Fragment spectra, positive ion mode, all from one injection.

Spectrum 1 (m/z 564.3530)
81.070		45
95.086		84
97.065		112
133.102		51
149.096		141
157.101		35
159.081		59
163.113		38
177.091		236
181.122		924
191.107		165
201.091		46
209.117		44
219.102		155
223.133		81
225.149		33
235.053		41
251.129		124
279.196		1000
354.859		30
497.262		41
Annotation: Main product ions: 279.196 C17H27O3+, 181.122 C11H17O2+. Ion C31H50NO8+, likely [M+NH4]+ of C31H46O8; structure open. Confidence 0.71. Retention time: 11.2 min.

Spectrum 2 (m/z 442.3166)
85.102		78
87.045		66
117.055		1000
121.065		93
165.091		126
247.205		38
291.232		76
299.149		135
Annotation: Fragments: 299.149 C15H23O6+, 165.091 C10H13O2+, 121.065 C8H9O+, 117.055 C5H9O3+, 87.045 C4H7O2+, 85.102 C6H13+. [M+NH4]+ of C24H40O6; a weak lead is CCCCCCCCCc1ccc(OCCOCCOCCOCC(=O)OC)cc1 or something close to it. Class: Phenol ethers. Confidence 0.52. Retention time: 11.0 min.
Possible structures for C24H40O6 [M+NH4]+ (probability): CCCCCCCCCc1ccc(OCCOCCOCCOCC(=O)OC)cc1: 0.43; CCCCCCC(C)(C)c1ccc(OCCOCCOCCOCC(=O)OC)cc1 (in silico): 0.04; not listed: 0.53

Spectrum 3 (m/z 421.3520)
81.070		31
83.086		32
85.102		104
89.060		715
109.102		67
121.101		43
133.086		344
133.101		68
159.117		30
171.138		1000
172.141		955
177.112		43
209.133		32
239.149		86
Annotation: Fragments: 239.149 C10H23O6+, 171.138 C10H19O2+, 85.102 C6H13+. Ion C23H49O6+, likely [M+H]+ of C23H48O6; structure open. Confidence 0.75. Retention time: 11.1 min.
Possible structures for C23H48O6 [M+H]+ (probability): 2-[2-[2-[2-(2-tridecoxyethoxy)ethoxy]ethoxy]ethoxy]ethanol, CCCCCCCCCCCCCOCCOCCOCCOCCOCCO: 0.26; not listed: 0.74

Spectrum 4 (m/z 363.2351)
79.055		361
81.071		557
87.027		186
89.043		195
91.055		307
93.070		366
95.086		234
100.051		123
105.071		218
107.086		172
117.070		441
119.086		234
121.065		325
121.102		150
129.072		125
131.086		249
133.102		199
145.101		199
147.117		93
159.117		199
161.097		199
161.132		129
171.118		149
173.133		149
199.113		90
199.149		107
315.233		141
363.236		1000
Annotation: Neutral losses: CH4S to 315.233. Fragments with one fitting formula: 121.065 C8H9O+, 117.070 C9H9+, 93.070 C7H9+. Retention time: 11.2 min.

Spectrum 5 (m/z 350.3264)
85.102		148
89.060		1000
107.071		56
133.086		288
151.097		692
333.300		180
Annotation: Assigned ions: 333.300 C19H41O4+, 151.097 C6H15O4+, 107.071 C4H11O3+, 85.102 C6H13+. [M+NH4]+ of C19H40O4; a weak lead is 2-[2-(2-tridecoxyethoxy)ethoxy]ethanol, CCCCCCCCCCCCCOCCOCCOCCO or something close to it. Class: Organooxygen compounds. Confidence 0.58. Retention time: 11.1 min.
Possible structures for C19H40O4 [M+NH4]+ (probability): 2-[2-(2-tridecoxyethoxy)ethoxy]ethanol, CCCCCCCCCCCCCOCCOCCOCCO: 0.58; not listed: 0.42

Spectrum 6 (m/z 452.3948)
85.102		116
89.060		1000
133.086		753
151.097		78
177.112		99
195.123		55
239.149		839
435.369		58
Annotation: Main product ions: 435.369 C24H51O6+, 239.149 C10H23O6+, 195.123 C8H19O5+, 151.097 C6H15O4+, 85.102 C6H13+. [M+NH4]+ of C24H50O6; probably CCCCCCCCCCCCCCOCCOCCOCCOCCOCCO or a near isomer. Class: Organooxygen compounds. Confidence 0.74. Retention time: 11.3 min.
Possible structures for C24H50O6 [M+NH4]+ (probability): CCCCCCCCCCCCCCOCCOCCOCCOCCOCCO: 0.74; not listed: 0.26

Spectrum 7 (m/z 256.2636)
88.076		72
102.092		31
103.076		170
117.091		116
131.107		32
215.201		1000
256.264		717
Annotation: Ion formula probably C16H34NO+. Some main peaks are unassigned, so the spectrum may be mixed. Retention time: 11.2 min.

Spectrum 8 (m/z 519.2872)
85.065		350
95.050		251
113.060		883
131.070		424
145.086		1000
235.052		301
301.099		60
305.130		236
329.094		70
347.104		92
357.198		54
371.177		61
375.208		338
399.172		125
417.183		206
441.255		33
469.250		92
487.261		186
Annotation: Ranked ion formulas (unconfirmed): C29H44O6P+ (90% of fragment height). If right, neutral C29H43O6P, [M+H]+. Assuming C29H44O6P+: peaks explained: 145.086 C7H13O3+, 113.060 C6H9O2+. Retention time: 11.0 min.

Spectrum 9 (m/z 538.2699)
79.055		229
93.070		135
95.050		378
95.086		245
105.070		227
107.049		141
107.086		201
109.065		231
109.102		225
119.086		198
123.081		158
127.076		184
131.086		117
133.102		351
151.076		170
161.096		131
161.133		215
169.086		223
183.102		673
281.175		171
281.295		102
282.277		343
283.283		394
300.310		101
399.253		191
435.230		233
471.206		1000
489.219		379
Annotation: Fragments with one fitting formula: 109.065 C7H9O+, 95.086 C7H11+, 95.050 C6H7O+. Retention time: 11.1 min.

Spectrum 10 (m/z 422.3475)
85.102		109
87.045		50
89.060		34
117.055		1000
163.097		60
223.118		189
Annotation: Peaks explained: 223.118 C9H19O6+, 117.055 C5H9O3+, 85.102 C6H13+. [M+NH4]+ of C22H44O6; a weak lead is methyl 2-[2-[2-(2-tridecoxyethoxy)ethoxy]ethoxy]acetate, CCCCCCCCCCCCCOCCOCCOCCOCC(=O)OC or something close to it. Class: Carboxylic acids and derivatives. Confidence 0.62. Retention time: 11.1 min.
Possible structures for C22H44O6 [M+NH4]+ (probability): methyl 2-[2-[2-(2-tridecoxyethoxy)ethoxy]ethoxy]acetate, CCCCCCCCCCCCCOCCOCCOCCOCC(=O)OC: 0.62; not listed: 0.38

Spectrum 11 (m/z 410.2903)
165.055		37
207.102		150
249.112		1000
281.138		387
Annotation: Ranked ion formulas (unconfirmed): C23H40NO5+ (58% of fragment height). Retention time: 11.0 min.

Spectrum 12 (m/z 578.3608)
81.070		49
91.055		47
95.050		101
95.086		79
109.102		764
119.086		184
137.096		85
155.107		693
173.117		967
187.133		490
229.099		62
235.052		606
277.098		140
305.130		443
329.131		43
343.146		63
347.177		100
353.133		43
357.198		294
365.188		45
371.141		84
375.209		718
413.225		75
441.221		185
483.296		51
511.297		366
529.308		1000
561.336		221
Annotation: Neutral losses: NH3 to 561.336. Fragments with one fitting formula: 173.117 C9H17O3+, 155.107 C9H15O2+, 109.102 C8H13+. Retention time: 11.2 min.

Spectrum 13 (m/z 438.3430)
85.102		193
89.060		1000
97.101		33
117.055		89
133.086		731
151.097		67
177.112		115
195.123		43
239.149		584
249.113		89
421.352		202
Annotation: Fragment formulas: 239.149 C10H23O6+, 89.060 C4H9O2+, 85.102 C6H13+. Ion formula probably C22H48NO7+. Confidence 0.53. Retention time: 11.0 min.

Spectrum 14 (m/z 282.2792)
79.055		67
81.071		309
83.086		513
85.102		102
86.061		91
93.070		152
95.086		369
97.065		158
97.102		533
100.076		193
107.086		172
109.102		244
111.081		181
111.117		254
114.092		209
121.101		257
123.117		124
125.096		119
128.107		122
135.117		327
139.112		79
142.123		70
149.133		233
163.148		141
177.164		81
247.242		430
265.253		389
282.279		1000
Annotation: Main product ions: 247.242 C18H31+, 97.102 C7H13+, 83.086 C6H11+. Tentatively the lipid FA 18:1 amide (C18H35NO, [M+H]+). Confidence 0.52. Retention time: 11.2 min.

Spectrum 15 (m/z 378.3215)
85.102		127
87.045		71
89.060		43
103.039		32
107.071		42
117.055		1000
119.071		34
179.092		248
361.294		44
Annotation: Peaks explained: 179.092 C7H15O5+, 117.055 C5H9O3+, 85.102 C6H13+. [M+NH4]+ of C20H40O5; a weak lead is methyl 2-[2-(2-tridecoxyethoxy)ethoxy]acetate, CCCCCCCCCCCCCOCCOCCOCC(=O)OC or something close to it. Confidence 0.54. Retention time: 11.1 min.
Possible structures for C20H40O5 [M+NH4]+ (probability): methyl 2-[2-(2-tridecoxyethoxy)ethoxy]acetate, CCCCCCCCCCCCCOCCOCCOCC(=O)OC: 0.54; not listed: 0.46

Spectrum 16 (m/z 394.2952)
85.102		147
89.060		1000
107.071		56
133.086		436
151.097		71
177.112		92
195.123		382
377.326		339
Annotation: Fragments with one fitting formula: 107.071 C4H11O3+, 89.060 C4H9O2+, 85.102 C6H13+. Commonly read as 89.060 (polyethylene glycol unit), though other structures fit. Retention time: 11.1 min.

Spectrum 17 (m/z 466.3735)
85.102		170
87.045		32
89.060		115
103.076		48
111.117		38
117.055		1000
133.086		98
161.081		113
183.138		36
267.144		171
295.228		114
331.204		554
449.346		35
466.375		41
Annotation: Fragment formulas: 267.144 C11H23O7+, 117.055 C5H9O3+, 85.102 C6H13+. [M+NH4]+ of C24H48O7; a weak lead is CCCCCCCCCCCCCOCCOCCOCCOCCOCC(=O)OC or something close to it. Class: Carboxylic acids and derivatives. Confidence 0.58. Retention time: 11.1 min.
Possible structures for C24H48O7 [M+NH4]+ (probability): CCCCCCCCCCCCCOCCOCCOCCOCCOCC(=O)OC: 0.58; not listed: 0.42

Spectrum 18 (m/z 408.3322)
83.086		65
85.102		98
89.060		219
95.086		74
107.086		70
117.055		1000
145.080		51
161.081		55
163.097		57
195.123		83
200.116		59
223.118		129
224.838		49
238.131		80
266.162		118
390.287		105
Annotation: Assigned ions: 223.118 C9H19O6+, 195.123 C8H19O5+, 117.055 C5H9O3+, 85.102 C6H13+. [M+NH4]+ of C21H42O6; a weak lead is methyl 2-[2-[2-(2-dodecoxyethoxy)ethoxy]ethoxy]acetate, CCCCCCCCCCCCOCCOCCOCCOCC(=O)OC or something close to it. Class: Carboxylic acids and derivatives. Confidence 0.69. Retention time: 11.1 min.
Possible structures for C21H42O6 [M+NH4]+ (probability): methyl 2-[2-[2-(2-dodecoxyethoxy)ethoxy]ethoxy]acetate, CCCCCCCCCCCCOCCOCCOCCOCC(=O)OC: 0.69; not listed: 0.31

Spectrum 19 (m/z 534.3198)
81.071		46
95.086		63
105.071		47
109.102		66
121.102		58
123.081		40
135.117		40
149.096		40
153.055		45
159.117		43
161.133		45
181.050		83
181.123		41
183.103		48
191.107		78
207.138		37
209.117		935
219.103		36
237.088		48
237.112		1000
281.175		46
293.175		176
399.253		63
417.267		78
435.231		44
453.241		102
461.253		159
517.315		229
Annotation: Ranked ion formulas (unconfirmed): C26H49NO8P+ (73% of fragment height). Fragments with one fitting formula: 121.102 C9H13+, 95.086 C7H11+. Retention time: 11.0 min.

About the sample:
Source given for the study: environmental samples
MS platform: Q Exactive
Material: seawater dissolved organic matter
Setting: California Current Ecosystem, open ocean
Extract: solid-phase extraction, PPL cartridge
Dataset: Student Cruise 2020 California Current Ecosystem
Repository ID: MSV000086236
